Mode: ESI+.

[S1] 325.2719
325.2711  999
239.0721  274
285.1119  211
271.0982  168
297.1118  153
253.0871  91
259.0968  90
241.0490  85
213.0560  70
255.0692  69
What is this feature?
The ion is C18H38NaO3+. Another ion of the same compound would help confirm this. Elutes at 9.5 min.

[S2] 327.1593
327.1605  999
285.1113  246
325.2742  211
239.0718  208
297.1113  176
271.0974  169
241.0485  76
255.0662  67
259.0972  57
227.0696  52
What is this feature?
The ion is C20H23O4+. A better scan would help confirm this. Elutes at 9.6 min.

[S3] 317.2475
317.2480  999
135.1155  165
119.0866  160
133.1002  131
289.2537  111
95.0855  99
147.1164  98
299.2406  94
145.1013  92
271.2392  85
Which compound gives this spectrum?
The ion is C21H33O2+. Elutes at 9.6 min.

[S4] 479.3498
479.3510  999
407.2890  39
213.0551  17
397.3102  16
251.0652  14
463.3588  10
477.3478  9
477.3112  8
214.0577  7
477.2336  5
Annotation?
Ion formula probably C30H48NaO3+. A better scan would help confirm this. Elutes at 9.6 min.

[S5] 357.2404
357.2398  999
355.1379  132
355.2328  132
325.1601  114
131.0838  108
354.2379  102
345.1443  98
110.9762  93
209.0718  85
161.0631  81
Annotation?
The ion is C21H34NaO3+. Another ion of the same compound would help confirm this. Elutes at 9.7 min.

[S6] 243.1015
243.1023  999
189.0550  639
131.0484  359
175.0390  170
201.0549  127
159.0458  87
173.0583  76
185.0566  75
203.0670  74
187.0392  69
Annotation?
Likely formula C15H14O3 ([M+H]+, ion C15H15O3+). A better scan would help confirm this. Estimated probability 0.71. Elutes at 9.7 min.
Assigned peaks: 131.0484: C9H7O+ | 175.0390: C10H7O3+ loss of C5H8 | 187.0392: C11H7O3+ loss of C4H8 | 189.0550: C11H9O3+ loss of C4H6 | 201.0549: C12H9O3+ loss of C3H6 | 243.1023: precursor
Structure candidates for C15H16O4 [M+H-H2O]+, most likely first: Auraptenol, C=C(C)C(O)Cc1c(OC)ccc2ccc(=O)oc12 (18%) | Isomeranzin, COc1ccc2ccc(=O)oc2c1CC(=O)C(C)C (3%) | none of these (79%)

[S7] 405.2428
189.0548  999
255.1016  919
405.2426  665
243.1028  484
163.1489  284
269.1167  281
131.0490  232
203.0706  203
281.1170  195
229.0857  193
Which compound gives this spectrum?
Not annotated. Elutes at 9.7 min.

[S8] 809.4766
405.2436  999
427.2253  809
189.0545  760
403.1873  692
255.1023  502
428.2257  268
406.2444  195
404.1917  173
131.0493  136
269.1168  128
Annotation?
The ion at 405.2436 would be the monomer if this is a proton-bound dimer. Elutes at 9.8 min.

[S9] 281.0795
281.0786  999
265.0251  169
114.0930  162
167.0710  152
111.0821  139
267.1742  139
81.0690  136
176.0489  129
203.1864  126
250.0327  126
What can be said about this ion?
Ion formula probably C15H14NaO4+. A better scan would help confirm this. Much of the strong signal is not assigned to this ion. Elutes at 9.8 min.

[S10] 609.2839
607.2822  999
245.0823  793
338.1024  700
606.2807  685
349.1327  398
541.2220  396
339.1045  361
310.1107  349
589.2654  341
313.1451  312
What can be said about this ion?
Losses from the precursor: C5H8 to 541.2220. Elutes at 9.8 min.

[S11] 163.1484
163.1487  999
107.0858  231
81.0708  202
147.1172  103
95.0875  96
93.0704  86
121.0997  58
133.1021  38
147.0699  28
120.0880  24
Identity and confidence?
Ion formula probably C12H19+. A better scan would help confirm this. Estimated probability 0.90. Elutes at 9.9 min.
Assigned peaks: 81.0708: C6H9+ loss of C6H10 | 93.0704: C7H9+ loss of C5H10 | 107.0858: C8H11+ loss of C4H8 | 133.1021: C10H13+ loss of C2H6 | 147.1172: C11H15+ loss of CH4 | 163.1487: precursor

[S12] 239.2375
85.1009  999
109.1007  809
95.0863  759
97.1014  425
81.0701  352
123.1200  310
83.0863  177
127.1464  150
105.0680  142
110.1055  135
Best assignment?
Likely formula C16H32O2 ([M+H-H2O]+, ion C16H31O+). A better scan would help confirm this. Estimated probability 0.85. Elutes at 10.0 min.
Assigned peaks: 81.0701: C6H9+ | 83.0863: C6H11+ | 85.1009: C6H13+ | 95.0863: C7H11+ | 97.1014: C7H13+ | 109.1007: C8H13+
Structure candidates for C16H32O2 [M+H-H2O]+, most likely first: Palmitic acid, CCCCCCCCCCCCCCCC(=O)O (42%) | 2,3-dimethyltetradecanoic acid, CCCCCCCCCCCC(C)C(C)C(=O)O (3%) | none of these (55%)

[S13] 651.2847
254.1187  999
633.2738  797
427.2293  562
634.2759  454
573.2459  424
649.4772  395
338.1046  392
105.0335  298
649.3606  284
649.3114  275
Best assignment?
Ion formula probably C37H39N4O7+. A better scan would help confirm this. Estimated probability 0.63. Elutes at 10.0 min.
Assigned peaks: 105.0335: C7H5O+ | 254.1187: C16H16NO2+ | 338.1046: C22H14N2O2+• | 427.2293: C32H29N+• | 573.2459: C32H35N3O7+•

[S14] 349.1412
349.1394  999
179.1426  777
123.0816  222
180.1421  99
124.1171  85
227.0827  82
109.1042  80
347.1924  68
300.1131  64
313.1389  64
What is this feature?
Ion formula probably C20H22NaO4+. Estimated probability 0.59. Elutes at 10.0 min.
Assigned peaks: 179.1426: C12H19O+ | 349.1394: precursor

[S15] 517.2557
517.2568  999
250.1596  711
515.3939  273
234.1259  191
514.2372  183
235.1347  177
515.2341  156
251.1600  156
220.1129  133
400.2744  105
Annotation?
Ion formula probably C30H38NaO6+. Another ion of the same compound would help confirm this. Elutes at 10.0 min.

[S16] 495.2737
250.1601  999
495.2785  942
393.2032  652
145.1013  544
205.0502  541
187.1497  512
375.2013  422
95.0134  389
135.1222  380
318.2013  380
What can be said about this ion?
Low-mass fragments fit 145.1013 C11H13+, 95.0134 C5H3O2+. Elutes at 10.0 min.

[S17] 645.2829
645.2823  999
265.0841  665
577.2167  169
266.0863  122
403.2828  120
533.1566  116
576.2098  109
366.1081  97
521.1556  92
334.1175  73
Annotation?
Ion formula probably C39H42NaO7+. Estimated probability 0.69. Elutes at 10.0 min.
Assigned peaks: 265.0841: C15H14NaO3+ | 334.1175: C19H19NaO4+• | 366.1081: C19H19NaO6+• | 521.1556: C30H26NaO7+ | 533.1566: C31H26NaO7+ | 645.2823: precursor

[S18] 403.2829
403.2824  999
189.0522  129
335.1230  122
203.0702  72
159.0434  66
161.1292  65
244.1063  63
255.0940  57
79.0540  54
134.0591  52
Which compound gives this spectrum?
Ion formula probably C23H40NaO4+. Another ion of the same compound would help confirm this. Elutes at 10.1 min.

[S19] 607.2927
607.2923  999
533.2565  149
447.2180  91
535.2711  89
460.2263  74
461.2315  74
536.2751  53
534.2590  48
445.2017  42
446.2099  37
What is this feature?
Likely formula C36H38N4O5 ([M+H]+, ion C36H39N4O5+). Estimated probability 0.81. Elutes at 10.1 min.
Assigned peaks: 461.2315: C29H33O5+ | 535.2711: C33H35N4O3+ loss of C3H4O2 | 607.2923: precursor

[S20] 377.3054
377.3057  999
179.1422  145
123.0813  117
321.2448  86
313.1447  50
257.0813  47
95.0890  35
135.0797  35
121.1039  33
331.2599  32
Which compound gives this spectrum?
Ion formula probably C24H41O3+. Elutes at 10.1 min.

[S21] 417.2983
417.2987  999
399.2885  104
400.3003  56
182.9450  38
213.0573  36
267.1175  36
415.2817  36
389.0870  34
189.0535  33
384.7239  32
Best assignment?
Ion formula probably C24H42NaO4+. A better scan would help confirm this. Elutes at 10.1 min.

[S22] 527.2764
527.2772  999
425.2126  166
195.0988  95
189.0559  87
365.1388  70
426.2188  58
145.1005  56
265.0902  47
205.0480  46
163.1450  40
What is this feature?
No annotation. Elutes at 10.1 min.

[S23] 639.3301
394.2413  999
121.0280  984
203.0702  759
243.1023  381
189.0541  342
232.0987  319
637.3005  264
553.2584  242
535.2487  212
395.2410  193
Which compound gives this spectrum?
Unassigned. Elutes at 10.1 min.

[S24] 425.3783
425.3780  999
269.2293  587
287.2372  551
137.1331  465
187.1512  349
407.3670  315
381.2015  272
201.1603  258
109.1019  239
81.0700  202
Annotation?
The ion is C30H49O+. Elutes at 10.1 min.

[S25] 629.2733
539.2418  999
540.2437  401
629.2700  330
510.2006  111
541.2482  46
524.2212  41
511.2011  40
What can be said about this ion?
Likely formula C36H38N4O5 ([M+Na]+, ion C36H38N4NaO5+). Estimated probability 0.72. Elutes at 10.1 min.
Assigned peaks: 510.2006: C28H29N3NaO5+ | 539.2418: C33H32N4NaO2+ loss of C3H6O3 | 629.2700: precursor

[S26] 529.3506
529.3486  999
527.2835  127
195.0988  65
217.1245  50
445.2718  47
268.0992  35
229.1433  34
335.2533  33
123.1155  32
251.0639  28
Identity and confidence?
Ion formula probably C30H50NaO6+. Elutes at 10.2 min.

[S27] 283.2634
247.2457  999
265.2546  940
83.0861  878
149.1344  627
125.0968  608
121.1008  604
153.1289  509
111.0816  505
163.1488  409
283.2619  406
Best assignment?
The ion is C18H35O2+. Elutes at 10.2 min.

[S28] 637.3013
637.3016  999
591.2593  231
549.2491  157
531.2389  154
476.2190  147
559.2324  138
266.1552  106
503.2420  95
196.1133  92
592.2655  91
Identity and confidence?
Ion formula probably C37H41N4O6+. Estimated probability 0.69. Elutes at 10.2 min.
Assigned peaks: 476.2190: C27H30N3O5+ | 531.2389: C33H31N4O3+ | 549.2491: C33H33N4O4+ loss of C4H8O2 | 591.2593: C35H35N4O5+ loss of C2H6O | 637.3016: precursor
Structure candidates for C37H40N4O6 [M+H]+, most likely first: C=Cc1c2[nH]c(c1C)C=C1NC(=C3c4[nH]c(c(C)c4C(=O)C3C(=O)OC)C=c3[nH]c(c(C=O)c3CC)=C2)C(CCC(=O)OCC)C1C (20%) | CCOC(=O)C=Cc1c(C)c2cc3cc(C)c(cc4nc(cc5nc(cc1[nH]2)C(C)=C5CCC(=O)OC)C(CCC(=O)OC)=C4C)[nH]3 (4%) | none of these (76%)

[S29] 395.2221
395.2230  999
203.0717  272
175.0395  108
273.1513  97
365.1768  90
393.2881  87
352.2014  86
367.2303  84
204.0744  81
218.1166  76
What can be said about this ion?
The ion is C25H31O4+. A better scan would help confirm this. Elutes at 10.2 min.

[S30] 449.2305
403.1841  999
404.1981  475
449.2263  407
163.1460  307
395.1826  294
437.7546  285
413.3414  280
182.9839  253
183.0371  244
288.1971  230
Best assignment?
Ion formula probably C26H34NaO5+. A better scan would help confirm this. Much of the strong signal is not assigned to this ion. Elutes at 10.2 min.

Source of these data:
Source: Citrus sinensis
MS platform: maXis 4G
Preparation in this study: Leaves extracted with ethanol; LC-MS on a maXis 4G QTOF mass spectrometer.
Method: maXis 4G LC-MS
Extract: ethanol
Material: leaf
Dataset: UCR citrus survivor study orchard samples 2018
